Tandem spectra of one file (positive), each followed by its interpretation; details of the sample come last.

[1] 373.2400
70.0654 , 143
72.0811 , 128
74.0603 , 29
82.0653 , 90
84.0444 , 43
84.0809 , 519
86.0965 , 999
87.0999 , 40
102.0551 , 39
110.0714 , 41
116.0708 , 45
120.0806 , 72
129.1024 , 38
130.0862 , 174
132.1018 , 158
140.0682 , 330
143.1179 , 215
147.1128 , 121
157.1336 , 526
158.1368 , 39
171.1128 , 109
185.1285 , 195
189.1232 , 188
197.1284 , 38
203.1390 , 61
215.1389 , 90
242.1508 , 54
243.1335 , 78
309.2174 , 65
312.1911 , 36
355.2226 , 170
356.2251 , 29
Low-mass fragments fit 120.0806 C8H10N+, 86.0965 C5H12N+, 84.0809 C5H10N+, 82.0653 C5H8N+, 72.0811 C4H10N+, 70.0654 C4H8N+. Possible markers: 86.0965 (leucine or isoleucine immonium), 84.0809 (lysine or pipecolate immonium). Formula: undetermined. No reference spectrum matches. tR 2.4 min.

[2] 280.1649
70.0655 , 51 C4H8N+
72.0811 , 93 C4H10N+
81.0701 , 49 C6H9+ (C8H13N3O3 lost)
84.0809 , 76 C5H10N+ (C9H12N2O3 lost)
86.0965 , 85 C5H12N+ (C9H10N2O3 lost)
93.0700 , 47 C7H9+ (C7H13N3O3 lost)
95.0854 , 34
107.0491 , 54 C7H7O+ (C7H15N3O2 lost)
107.0855 , 37
119.0855 , 27
120.0808 , 97 C8H10N+ (C6H12N2O3 lost)
121.1012 , 102 C9H13+ (C5H9N3O3 lost)
135.1164 , 40 C10H15+ (C4H7N3O3 lost)
139.1120 , 66 C9H15O+ (C5H7N3O2 lost)
145.1013 , 40 C11H13+ (C3H9N3O3 lost)
149.0238 , 30
163.1124 , 68 C11H15O+ (C3H7N3O2 lost)
180.1022 , 50 C10H14NO2+ (C4H8N2O lost)
181.1227 , 33
185.1170 , 33
191.0819 , 80 C10H11N2O2+ (C4H11NO lost)
217.0977 , 173 C12H13N2O2+ (C2H9NO lost)
227.1273 , 130 C10H17N3O3+•
234.1244 , 32
235.1078 , 999 C12H15N2O3+ (C2H7N lost)
236.1112 , 162
245.1180 , 24
245.1381 , 579
246.1416 , 84
Ion formula probably C14H22N3O3+. tR 2.4 min.

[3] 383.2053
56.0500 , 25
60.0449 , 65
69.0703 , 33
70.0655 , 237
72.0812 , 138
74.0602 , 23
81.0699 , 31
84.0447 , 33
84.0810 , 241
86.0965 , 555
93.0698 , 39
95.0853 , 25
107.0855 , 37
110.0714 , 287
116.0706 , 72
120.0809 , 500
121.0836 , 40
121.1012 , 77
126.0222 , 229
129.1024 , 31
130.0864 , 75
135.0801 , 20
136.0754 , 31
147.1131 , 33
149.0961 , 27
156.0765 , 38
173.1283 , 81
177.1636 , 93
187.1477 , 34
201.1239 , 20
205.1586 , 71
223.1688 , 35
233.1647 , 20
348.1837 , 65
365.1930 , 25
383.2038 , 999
Low-mass fragments fit 121.1012 C9H13+, 120.0809 C8H10N+, 116.0706 C5H10NO2+, 107.0855 C8H11+, 93.0698 C7H9+, 86.0965 C5H12N+, 84.0810 C5H10N+, 84.0447 C4H6NO+, 81.0699 C6H9+, 72.0812 C4H10N+, 70.0655 C4H8N+, 69.0703 C5H9+, 60.0449 C2H6NO+. Possible markers: 120.0809 (phenylalanine immonium), 86.0965 (leucine or isoleucine immonium), 84.0810 (lysine or pipecolate immonium). Formula: undetermined. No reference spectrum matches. tR 2.4 min.

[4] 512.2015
70.0655 , 439 C4H8N+
72.0811 , 346 C4H10N+
84.0445 , 87 C4H6NO+
84.0810 , 106 C5H10N+
86.0966 , 390 C5H12N+
94.0652 , 59 C6H8N+
102.0549 , 45 C4H8NO2+
110.0714 , 139 C5H8N3+
120.0808 , 202 C8H10N+
122.0599 , 57 C7H8NO+
129.1020 , 67 C6H13N2O+
130.0863 , 53 C6H12NO2+
136.0757 , 195 C8H10NO+
140.0704 , 304 C7H10NO2+
146.0604 , 61 C9H8NO+
148.0758 , 317 C9H10NO+
152.0706 , 47 C8H10NO2+
187.1077 , 52 C8H15N2O3+
187.1441 , 57 C9H19N2O2+
239.1178 , 92 C15H15N2O+
261.1239 , 86 C14H17N2O3+
267.1120 , 117 C16H15N2O2+
287.1385 , 446 C16H19N2O3+
288.1425 , 79
299.1381 , 222 C17H19N2O3+
300.1416 , 68
309.1225 , 89 C18H17N2O3+
325.1182 , 57 C18H17N2O4+ (C8H13NO4 lost)
327.1338 , 999 C18H19N2O4+ (C8H11NO4 lost)
328.1368 , 201
335.1026 , 54 C19H15N2O4+ (C7H15NO4 lost)
353.1132 , 262 C19H17N2O5+ (C7H13NO3 lost)
354.1180 , 65
468.2127 , 173 C25H30N3O6+ (CO2 lost)
469.2147 , 55
494.1904 , 74 C26H28N3O7+ (H2O lost)
Ion formula probably C26H30N3O8+. tR 2.4 min.

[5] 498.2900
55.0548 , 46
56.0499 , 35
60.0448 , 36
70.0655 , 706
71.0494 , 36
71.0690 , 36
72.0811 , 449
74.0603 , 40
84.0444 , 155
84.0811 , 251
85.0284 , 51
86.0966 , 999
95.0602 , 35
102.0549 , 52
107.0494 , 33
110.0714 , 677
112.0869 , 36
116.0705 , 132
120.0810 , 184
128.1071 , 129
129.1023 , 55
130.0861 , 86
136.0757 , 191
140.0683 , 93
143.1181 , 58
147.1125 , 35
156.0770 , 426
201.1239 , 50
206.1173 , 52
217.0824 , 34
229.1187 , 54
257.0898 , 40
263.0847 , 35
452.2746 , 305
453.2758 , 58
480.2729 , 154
Low-mass fragments fit 120.0810 C8H10N+, 116.0705 C5H10NO2+, 102.0549 C4H8NO2+, 86.0966 C5H12N+, 85.0284 C4H5O2+, 84.0811 C5H10N+, 84.0444 C4H6NO+, 72.0811 C4H10N+, 70.0655 C4H8N+. Possible markers: 120.0810 (phenylalanine immonium), 86.0966 (leucine or isoleucine immonium), 84.0811 (lysine or pipecolate immonium). Formula: undetermined. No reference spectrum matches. tR 2.4 min.

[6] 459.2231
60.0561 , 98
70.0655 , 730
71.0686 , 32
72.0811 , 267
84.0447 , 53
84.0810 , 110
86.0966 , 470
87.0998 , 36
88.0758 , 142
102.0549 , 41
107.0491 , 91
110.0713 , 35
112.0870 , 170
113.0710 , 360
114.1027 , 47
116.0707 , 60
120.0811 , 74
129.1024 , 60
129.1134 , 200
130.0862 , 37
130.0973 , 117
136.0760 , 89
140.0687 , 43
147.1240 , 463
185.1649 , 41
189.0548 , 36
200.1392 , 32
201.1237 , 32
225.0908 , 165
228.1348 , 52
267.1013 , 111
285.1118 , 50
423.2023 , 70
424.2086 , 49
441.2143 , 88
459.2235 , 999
Neutral losses: H2O to 441.2143. Low-mass fragments fit 147.1240 C5H15N4O+, 120.0811 C8H10N+, 116.0707 C5H10NO2+, 113.0710 C5H9N2O+, 102.0549 C4H8NO2+, 88.0758 C4H10NO+, 86.0966 C5H12N+, 84.0810 C5H10N+, 84.0447 C4H6NO+, 72.0811 C4H10N+, 70.0655 C4H8N+. Possible markers: 86.0966 (leucine or isoleucine immonium), 84.0810 (lysine or pipecolate immonium), 70.0655 (proline immonium). Tentative formulas, best first: C23H31N4O6+, score 0.42. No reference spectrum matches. tR 2.4 min.

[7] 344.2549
55.0548 , 26
70.0655 , 40
72.0811 , 462 C4H10N+
84.0810 , 44 C5H10N+
86.0966 , 999 C5H12N+
87.0999 , 57
132.1019 , 34
157.1336 , 41 C8H17N2O+ (C9H17NO3 lost)
185.1649 , 575 C10H21N2O+ (C7H13NO3 lost)
186.1686 , 70
199.1804 , 99 C11H23N2O+ (C6H11NO3 lost)
213.1598 , 255 C11H21N2O2+ (C6H13NO2 lost)
214.1631 , 36
227.1752 , 40 C12H23N2O2+ (C5H11NO2 lost)
231.1706 , 33
245.1860 , 63 C12H25N2O3+ (C5H9NO lost)
[M+H]+ of C17H33N3O4; a weak lead is Val-Leu-Ile, CCC(C)C(NC(=O)C(CC(C)C)NC(=O)C(N)C(C)C)C(=O)O or something close to it. tR 2.4 min.
Possible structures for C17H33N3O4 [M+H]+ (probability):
  Val-Ile-Ile, CCC(C)C(NC(=O)C(NC(=O)C(N)C(C)C)C(C)CC)C(=O)O, p=6%
  Val-Ile-Leu, CCC(C)C(NC(=O)C(N)C(C)C)C(=O)NC(CC(C)C)C(=O)O, p=4%
  Val-Leu-Ile, CCC(C)C(NC(=O)C(CC(C)C)NC(=O)C(N)C(C)C)C(=O)O, p=3%
  other, p=87%

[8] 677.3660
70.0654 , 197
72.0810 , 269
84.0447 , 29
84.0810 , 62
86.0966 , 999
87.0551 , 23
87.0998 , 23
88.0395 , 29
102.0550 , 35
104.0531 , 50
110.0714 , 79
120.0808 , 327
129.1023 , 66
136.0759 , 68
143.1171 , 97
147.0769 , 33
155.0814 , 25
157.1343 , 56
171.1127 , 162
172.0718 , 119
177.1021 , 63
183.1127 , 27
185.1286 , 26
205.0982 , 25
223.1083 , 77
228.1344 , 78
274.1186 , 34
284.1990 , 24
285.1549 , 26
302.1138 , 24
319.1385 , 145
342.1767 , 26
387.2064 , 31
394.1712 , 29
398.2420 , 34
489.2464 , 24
Low-mass fragments fit 157.1343 C8H17N2O+, 120.0808 C8H10N+, 86.0966 C5H12N+, 84.0810 C5H10N+, 72.0810 C4H10N+, 70.0654 C4H8N+. Possible markers: 120.0808 (phenylalanine immonium), 86.0966 (leucine or isoleucine immonium), 70.0654 (proline immonium). Formula: undetermined. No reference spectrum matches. tR 2.5 min.

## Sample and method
Source: Mus musculus
Mass spectrometer: Q Exactive
Preparation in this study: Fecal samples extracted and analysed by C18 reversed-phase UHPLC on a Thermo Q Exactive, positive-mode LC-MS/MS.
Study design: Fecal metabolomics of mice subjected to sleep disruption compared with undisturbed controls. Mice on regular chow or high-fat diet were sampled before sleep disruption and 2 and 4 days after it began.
Method: C18 RP UHPLC, Q Exactive, positive mode
Latitude and longitude as deposited: 42.06 N, 87.67 W
Time: day 2 of sleep disruption
Strain: C57BL/6N
Medium: regular chow diet
Treatment: sleep disruption
Material: feces
Data set: ONR MouseStudy
